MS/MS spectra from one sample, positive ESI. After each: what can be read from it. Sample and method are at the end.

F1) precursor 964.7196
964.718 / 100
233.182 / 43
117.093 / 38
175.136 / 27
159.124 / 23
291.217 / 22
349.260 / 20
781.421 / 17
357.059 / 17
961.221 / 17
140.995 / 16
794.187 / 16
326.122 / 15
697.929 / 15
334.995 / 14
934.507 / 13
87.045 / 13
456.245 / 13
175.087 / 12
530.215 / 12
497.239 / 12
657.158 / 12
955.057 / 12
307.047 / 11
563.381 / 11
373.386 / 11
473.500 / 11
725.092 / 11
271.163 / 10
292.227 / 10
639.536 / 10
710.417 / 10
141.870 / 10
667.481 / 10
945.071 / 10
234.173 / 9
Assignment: Ion formula probably C48H102NO17+. Another ion of the same compound would help confirm this. Eluted at 6.5 min.

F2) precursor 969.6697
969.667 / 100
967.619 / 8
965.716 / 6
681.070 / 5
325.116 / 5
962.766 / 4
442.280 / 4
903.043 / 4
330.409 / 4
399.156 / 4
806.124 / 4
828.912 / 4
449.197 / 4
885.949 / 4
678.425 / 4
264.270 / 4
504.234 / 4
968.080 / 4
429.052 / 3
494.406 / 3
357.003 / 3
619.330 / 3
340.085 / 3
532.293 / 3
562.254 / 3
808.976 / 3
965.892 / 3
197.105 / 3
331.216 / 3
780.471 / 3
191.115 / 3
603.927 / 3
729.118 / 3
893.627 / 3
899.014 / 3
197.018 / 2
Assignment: Ion formula C48H98NaO17+; adduct and structure open. Another ion of the same compound would help confirm this. Eluted at 6.4 min.

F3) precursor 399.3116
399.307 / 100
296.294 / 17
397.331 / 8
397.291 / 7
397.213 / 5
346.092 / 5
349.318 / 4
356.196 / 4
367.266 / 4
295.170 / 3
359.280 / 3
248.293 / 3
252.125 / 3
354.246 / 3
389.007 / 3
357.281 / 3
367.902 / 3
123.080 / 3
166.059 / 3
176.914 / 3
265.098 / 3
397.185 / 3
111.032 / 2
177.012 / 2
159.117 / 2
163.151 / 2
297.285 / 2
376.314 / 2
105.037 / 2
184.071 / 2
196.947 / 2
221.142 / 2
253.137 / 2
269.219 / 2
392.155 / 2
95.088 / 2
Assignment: Ion formula probably C21H44NaO5+. Another ion of the same compound would help confirm this. Eluted at 6.6 min.

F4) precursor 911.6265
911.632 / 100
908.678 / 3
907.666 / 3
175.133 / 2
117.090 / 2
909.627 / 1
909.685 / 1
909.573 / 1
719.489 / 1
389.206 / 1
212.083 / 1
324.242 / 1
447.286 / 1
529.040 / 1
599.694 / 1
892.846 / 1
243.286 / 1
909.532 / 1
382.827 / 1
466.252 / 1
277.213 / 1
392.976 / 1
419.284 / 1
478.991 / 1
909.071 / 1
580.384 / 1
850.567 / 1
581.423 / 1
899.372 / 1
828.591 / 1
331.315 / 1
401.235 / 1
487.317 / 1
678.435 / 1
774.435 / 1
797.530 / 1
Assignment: Ion formula C45H92NaO16+; adduct and structure open. Another ion of the same compound would help confirm this. Eluted at 6.2 min.

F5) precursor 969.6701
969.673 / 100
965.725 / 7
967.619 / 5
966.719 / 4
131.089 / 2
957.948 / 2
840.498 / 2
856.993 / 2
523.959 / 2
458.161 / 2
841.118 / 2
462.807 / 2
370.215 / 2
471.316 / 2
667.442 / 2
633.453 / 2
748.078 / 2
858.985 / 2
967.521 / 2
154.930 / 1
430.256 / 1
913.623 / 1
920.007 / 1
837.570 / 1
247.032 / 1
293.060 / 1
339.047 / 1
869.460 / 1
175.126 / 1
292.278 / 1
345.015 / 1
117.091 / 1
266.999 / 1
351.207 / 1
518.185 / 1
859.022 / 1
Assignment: Ion formula C48H98NaO17+; adduct and structure open. Another ion of the same compound would help confirm this. Eluted at 6.4 min.

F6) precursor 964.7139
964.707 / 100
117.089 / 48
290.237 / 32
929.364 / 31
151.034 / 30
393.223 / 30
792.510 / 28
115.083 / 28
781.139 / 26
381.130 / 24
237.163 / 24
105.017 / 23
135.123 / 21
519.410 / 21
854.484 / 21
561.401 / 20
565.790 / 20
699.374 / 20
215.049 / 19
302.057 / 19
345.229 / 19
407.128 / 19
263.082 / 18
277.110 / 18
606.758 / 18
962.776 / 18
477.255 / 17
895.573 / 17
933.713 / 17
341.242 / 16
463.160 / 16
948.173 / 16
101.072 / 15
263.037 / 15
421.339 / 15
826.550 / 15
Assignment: Ion formula probably C48H102NO17+. Another ion of the same compound would help confirm this. Eluted at 6.4 min.

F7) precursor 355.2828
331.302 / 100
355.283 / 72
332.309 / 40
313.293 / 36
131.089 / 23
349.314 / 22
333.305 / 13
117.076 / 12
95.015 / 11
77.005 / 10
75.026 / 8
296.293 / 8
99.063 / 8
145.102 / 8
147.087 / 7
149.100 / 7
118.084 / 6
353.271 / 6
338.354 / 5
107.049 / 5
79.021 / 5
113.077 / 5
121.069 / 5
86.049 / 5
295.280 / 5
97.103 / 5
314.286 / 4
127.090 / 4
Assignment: Ion formula C21H39O4+; adduct and structure open. A better scan would help confirm this. Some main peaks are unassigned, so the spectrum may be mixed. Eluted at 6.6 min.

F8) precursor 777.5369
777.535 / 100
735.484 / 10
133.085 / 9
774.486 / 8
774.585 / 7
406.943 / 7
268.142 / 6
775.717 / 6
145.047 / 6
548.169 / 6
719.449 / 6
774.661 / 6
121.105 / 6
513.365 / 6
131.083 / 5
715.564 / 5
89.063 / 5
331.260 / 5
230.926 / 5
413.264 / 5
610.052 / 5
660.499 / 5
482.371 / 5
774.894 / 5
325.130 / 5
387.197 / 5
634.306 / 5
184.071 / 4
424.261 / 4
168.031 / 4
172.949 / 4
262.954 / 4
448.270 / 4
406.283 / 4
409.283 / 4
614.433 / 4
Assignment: Ion formula probably C40H78N2O10P+. A better scan would help confirm this. Eluted at 6.6 min.

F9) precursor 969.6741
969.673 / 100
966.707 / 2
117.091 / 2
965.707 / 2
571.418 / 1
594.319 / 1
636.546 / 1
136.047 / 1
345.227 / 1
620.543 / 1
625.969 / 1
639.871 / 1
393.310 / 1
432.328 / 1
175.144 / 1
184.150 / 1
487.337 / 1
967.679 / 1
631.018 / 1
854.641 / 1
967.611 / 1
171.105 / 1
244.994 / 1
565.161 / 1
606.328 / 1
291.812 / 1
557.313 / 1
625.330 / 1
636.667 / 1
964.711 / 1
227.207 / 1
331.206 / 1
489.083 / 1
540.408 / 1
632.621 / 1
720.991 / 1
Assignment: Ion formula probably C48H98NaO17+. Another ion of the same compound would help confirm this. Eluted at 6.5 min.

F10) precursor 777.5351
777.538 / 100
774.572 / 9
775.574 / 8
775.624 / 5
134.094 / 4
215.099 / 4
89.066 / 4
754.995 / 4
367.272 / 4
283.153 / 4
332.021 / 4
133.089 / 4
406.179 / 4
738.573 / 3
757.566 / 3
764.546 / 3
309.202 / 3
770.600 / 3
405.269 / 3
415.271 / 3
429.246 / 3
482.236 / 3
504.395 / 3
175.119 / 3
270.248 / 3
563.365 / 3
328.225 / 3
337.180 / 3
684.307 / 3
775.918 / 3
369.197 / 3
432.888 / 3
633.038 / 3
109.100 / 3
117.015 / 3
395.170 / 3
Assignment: Ion formula probably C40H78N2O10P+. A better scan would help confirm this. Eluted at 6.6 min.

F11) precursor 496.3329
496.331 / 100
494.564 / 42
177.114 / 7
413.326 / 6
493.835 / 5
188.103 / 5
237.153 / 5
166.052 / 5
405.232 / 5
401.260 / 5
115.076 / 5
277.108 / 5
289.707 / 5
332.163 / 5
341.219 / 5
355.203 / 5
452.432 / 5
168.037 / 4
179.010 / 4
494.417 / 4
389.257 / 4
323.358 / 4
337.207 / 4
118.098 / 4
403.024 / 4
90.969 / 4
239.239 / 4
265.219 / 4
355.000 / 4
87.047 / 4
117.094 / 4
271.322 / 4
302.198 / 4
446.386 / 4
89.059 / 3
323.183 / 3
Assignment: By mass alone: 118.098 C4H12N3O+, 115.076 C6H11O2+, 89.059 C4H9O2+. Eluted at 6.4 min.

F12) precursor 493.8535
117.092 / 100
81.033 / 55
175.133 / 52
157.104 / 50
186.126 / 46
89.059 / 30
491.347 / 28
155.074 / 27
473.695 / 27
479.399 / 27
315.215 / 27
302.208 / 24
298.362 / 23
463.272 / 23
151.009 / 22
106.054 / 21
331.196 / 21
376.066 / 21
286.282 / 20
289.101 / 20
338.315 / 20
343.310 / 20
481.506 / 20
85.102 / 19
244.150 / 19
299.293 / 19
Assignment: By mass alone: 89.059 C4H9O2+, 85.102 C6H13+. Commonly read as 89.059 (polyethylene glycol unit), though other structures fit. Eluted at 6.5 min.

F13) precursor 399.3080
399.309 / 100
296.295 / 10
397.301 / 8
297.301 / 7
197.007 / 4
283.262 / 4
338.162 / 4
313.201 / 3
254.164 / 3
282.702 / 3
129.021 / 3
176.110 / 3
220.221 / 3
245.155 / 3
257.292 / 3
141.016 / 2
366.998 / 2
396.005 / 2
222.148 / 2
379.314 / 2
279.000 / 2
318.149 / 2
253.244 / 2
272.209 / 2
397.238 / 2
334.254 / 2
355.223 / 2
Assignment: Ion formula C21H44NaO5+; adduct and structure open. Another ion of the same compound would help confirm this. Eluted at 6.6 min.

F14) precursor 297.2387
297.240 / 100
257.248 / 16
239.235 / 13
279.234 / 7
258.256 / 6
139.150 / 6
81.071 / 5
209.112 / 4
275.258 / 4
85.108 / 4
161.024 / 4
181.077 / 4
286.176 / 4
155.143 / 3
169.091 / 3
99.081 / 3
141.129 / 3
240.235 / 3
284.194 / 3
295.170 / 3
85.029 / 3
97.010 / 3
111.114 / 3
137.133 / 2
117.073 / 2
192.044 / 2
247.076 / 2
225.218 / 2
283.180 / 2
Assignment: By mass alone: 85.029 C4H5O2+, 81.071 C6H9+. Eluted at 6.6 min.

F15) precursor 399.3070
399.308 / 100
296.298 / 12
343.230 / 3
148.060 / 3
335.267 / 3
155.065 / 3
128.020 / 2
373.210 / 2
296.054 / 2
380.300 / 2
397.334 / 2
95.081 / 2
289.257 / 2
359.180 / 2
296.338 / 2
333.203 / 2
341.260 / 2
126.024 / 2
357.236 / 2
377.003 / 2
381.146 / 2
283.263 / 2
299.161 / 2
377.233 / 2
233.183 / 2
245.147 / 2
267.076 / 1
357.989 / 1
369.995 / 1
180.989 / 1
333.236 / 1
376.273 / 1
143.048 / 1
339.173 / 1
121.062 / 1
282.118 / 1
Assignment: Ion formula probably C21H44NaO5+. Another ion of the same compound would help confirm this. Eluted at 6.6 min.

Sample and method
MS platform: impact
Study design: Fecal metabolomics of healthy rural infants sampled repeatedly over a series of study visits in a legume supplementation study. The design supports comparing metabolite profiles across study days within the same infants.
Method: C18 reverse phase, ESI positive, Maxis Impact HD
Run type: blank
Study: Malawi Legume Study
Keywords: Stool, metabolomics
